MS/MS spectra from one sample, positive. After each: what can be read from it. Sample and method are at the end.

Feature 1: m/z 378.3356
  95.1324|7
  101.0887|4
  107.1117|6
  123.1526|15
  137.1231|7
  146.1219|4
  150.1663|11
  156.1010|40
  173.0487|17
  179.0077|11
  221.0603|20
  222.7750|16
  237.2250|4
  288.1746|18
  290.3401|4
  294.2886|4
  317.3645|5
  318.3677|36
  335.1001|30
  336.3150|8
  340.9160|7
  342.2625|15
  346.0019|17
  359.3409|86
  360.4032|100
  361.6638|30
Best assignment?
Tentative composition C22H45NNaO2+. Another ion of the same compound would help confirm this. Much of the strong signal is not assigned to this ion. RT 602 s.

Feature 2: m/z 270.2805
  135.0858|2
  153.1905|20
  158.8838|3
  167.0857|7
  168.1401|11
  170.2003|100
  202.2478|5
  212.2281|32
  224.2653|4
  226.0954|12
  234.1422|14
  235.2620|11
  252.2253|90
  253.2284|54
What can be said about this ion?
Tentative composition C17H36NO+. A better scan would help confirm this. Much of the strong signal is not assigned to this ion. RT 589 s.

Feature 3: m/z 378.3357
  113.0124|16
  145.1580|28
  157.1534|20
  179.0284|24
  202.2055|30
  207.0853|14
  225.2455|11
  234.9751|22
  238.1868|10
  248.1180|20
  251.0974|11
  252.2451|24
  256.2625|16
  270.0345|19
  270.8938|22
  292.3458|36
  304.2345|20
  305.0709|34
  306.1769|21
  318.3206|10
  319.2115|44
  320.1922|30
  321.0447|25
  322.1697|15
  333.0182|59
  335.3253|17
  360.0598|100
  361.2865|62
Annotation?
Tentative composition C22H45NNaO2+. Another ion of the same compound would help confirm this. Much of the strong signal is not assigned to this ion. RT 622 s.

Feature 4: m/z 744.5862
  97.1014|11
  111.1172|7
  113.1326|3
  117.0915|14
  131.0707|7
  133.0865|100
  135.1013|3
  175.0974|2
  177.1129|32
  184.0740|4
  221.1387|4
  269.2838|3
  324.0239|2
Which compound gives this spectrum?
Tentatively CCCCCCCCCCCCCCCCOCCOCCOCCOCCOCCOCCOCCOCCOCCOCCOCCO or a related isomer (C38H78O12, [M+NH4]+). Likely class: Organooxygen compounds. Confidence 0.61. RT 602 s.
Peaks: 97.1014 = C7H13+; 111.1172 = C8H15+; 117.0915 = C6H13O2+; 131.0707 = C6H11O3+; 133.0865 = C6H13O3+; 177.1129 = C8H17O4+
Ranked candidates for C38H78O12 [M+NH4]+: CCCCCCCCCCCCCCCCOCCOCCOCCOCCOCCOCCOCCOCCOCCOCCOCCO, p=0.61; none of these, p=0.39

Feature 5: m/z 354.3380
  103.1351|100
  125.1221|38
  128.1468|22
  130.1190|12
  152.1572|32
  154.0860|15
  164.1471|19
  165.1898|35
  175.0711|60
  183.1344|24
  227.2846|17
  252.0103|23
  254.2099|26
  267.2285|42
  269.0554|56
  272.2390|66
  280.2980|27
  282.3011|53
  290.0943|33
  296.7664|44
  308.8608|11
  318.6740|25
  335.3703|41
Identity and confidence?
Tentative composition C22H44NO2+. Much of the strong signal is not assigned to this ion. RT 597 s.

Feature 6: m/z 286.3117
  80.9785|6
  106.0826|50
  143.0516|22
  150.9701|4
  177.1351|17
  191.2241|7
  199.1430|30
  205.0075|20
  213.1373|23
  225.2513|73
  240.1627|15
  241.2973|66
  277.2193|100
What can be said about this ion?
Tentative composition C18H40NO+. A better scan would help confirm this. Much of the strong signal is not assigned to this ion. RT 590 s.

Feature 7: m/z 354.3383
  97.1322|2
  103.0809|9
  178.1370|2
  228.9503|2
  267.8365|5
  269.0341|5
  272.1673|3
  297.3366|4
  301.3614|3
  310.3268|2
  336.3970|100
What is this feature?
Tentative composition C22H44NO2+. A better scan would help confirm this. Much of the strong signal is not assigned to this ion. RT 617 s.

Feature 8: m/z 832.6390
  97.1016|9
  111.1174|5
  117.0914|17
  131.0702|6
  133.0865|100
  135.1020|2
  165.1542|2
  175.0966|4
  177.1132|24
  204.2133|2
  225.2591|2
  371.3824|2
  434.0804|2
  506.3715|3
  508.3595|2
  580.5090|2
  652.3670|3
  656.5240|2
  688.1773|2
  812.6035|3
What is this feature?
Tentatively CCCCCCCCCCCCCCCCOCCOCCOCCOCCOCCOCCOCCOCCOCCOCCOCCOCCOCCO or a related isomer (C42H86O14, [M+NH4]+). Likely class: Organooxygen compounds. Confidence 0.55. RT 584 s.
Peaks: 97.1016 = C7H13+; 111.1174 = C8H15+; 117.0914 = C6H13O2+; 131.0702 = C6H11O3+; 133.0865 = C6H13O3+; 177.1132 = C8H17O4+
Ranked candidates for C42H86O14 [M+NH4]+: CCCCCCCCCCCCCCCCOCCOCCOCCOCCOCCOCCOCCOCCOCCOCCOCCOCCOCCO, p=0.55; none of these, p=0.45

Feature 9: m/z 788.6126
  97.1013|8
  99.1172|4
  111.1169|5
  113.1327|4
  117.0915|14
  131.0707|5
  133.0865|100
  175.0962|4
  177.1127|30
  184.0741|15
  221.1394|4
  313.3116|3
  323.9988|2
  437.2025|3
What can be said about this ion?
Tentatively CCCCCCCCCCCCCCCCOCCOCCOCCOCCOCCOCCOCCOCCOCCOCCOCCOCCO or a related isomer (C40H82O13, [M+NH4]+). Likely class: Organooxygen compounds. Confidence 0.56. RT 592 s.
Peaks: 97.1013 = C7H13+; 111.1169 = C8H15+; 117.0915 = C6H13O2+; 131.0707 = C6H11O3+; 133.0865 = C6H13O3+; 177.1127 = C8H17O4+; 184.0741 = C9H12O4+•; 221.1394 = C10H21O5+
Ranked candidates for C40H82O13 [M+NH4]+: CCCCCCCCCCCCCCCCOCCOCCOCCOCCOCCOCCOCCOCCOCCOCCOCCOCCO, p=0.56; CCCCCCCCC(CCCCCC)COCCOCCOCCOCCOCCOCCOCCOCCOCCOCCOCCOCCO, p=0.04; none of these, p=0.40

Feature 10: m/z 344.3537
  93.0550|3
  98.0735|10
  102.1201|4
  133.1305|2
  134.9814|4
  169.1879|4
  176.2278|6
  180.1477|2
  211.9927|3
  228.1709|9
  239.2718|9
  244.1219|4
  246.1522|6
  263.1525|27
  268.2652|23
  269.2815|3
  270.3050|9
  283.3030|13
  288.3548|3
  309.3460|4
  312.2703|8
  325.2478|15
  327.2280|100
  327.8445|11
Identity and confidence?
Tentative composition C21H46NO2+. Much of the strong signal is not assigned to this ion. RT 590 s.

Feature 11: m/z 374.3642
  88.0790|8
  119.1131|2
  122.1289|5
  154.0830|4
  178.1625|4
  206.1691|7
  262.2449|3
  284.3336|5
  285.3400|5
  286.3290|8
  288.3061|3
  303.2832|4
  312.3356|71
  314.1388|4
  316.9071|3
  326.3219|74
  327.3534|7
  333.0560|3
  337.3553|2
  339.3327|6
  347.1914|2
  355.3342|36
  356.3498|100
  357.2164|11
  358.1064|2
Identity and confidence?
Tentative composition C22H48NO3+. RT 585 s.

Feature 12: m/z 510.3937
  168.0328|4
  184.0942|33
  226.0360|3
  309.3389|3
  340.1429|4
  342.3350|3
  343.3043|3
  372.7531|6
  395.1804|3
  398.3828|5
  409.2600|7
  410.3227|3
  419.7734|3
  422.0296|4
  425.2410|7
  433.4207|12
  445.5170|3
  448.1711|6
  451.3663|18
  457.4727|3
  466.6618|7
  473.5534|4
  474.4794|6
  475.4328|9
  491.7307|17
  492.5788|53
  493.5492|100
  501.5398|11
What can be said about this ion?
Tentative composition C26H57NO6P+. Much of the strong signal is not assigned to this ion. RT 612 s.

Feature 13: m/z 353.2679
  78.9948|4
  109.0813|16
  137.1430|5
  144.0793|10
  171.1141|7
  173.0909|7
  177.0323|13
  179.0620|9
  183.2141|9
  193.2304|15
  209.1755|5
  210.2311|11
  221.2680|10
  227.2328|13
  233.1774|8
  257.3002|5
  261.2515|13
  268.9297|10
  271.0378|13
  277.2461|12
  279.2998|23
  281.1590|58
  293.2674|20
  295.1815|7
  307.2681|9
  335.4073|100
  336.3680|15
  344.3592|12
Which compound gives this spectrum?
Tentative composition C19H38NaO4+. Another ion of the same compound would help confirm this. Much of the strong signal is not assigned to this ion. RT 587 s.

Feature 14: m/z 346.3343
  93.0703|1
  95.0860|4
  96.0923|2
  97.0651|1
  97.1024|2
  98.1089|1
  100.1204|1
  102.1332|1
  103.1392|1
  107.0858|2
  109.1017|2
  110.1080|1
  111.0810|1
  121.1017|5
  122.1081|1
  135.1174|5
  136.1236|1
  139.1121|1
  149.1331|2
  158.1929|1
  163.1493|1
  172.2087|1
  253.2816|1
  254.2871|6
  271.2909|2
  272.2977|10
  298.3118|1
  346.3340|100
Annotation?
Low-mass fragments fit 139.1121 C9H15O+, 135.1174 C10H15+, 121.1017 C9H13+, 111.0810 C7H11O+, 109.1017 C8H13+, 107.0858 C8H11+, 97.0651 C6H9O+, 95.0860 C7H11+, 93.0703 C7H9+. RT 600 s.

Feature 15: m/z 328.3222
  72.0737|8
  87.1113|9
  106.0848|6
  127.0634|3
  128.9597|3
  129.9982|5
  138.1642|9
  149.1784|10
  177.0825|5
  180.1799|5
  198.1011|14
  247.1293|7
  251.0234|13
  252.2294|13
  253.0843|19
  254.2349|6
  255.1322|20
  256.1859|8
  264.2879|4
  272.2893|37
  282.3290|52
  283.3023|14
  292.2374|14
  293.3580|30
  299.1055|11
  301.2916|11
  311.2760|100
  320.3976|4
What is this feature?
Tentative composition C20H42NO2+. Much of the strong signal is not assigned to this ion. RT 597 s.

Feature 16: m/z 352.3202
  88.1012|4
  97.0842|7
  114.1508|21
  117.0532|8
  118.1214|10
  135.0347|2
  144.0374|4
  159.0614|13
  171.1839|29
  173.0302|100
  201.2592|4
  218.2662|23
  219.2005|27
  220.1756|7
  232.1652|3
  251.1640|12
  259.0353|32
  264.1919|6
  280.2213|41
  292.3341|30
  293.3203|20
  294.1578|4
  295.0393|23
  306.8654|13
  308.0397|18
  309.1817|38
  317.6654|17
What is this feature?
Tentative composition C20H43NNaO2+. Another ion of the same compound would help confirm this. Much of the strong signal is not assigned to this ion. RT 587 s.

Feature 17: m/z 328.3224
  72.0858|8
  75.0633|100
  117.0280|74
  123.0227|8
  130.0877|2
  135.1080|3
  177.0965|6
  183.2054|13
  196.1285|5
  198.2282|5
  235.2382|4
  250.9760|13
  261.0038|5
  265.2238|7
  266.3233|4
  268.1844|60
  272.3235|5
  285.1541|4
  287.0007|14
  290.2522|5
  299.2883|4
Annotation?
Composition C20H42NO2+; not identified further. Much of the strong signal is not assigned to this ion. RT 630 s.

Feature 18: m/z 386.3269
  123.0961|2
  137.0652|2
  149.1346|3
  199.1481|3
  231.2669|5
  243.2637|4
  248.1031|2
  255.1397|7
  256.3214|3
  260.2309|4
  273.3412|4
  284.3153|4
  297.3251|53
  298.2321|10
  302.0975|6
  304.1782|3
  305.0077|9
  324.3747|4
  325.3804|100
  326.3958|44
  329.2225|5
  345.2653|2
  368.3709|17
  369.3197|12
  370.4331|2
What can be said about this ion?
Tentative composition C22H44NO4+. A better scan would help confirm this. Much of the strong signal is not assigned to this ion. RT 599 s.

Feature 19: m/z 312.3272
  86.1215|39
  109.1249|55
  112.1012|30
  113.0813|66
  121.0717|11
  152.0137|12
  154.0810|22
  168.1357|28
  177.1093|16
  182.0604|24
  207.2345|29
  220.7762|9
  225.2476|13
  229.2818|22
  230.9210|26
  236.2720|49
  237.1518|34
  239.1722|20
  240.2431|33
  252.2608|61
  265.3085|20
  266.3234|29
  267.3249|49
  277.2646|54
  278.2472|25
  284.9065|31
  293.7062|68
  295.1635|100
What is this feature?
Tentative composition C20H42NO+. Much of the strong signal is not assigned to this ion. RT 600 s.

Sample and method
Species: Homo sapiens
Mass spectrometer: LTQ Orbitrap Velos
Sample: time: 48 h; material: cells; treatment: viral protein orf9c plasmid; strain: HEK293T
Data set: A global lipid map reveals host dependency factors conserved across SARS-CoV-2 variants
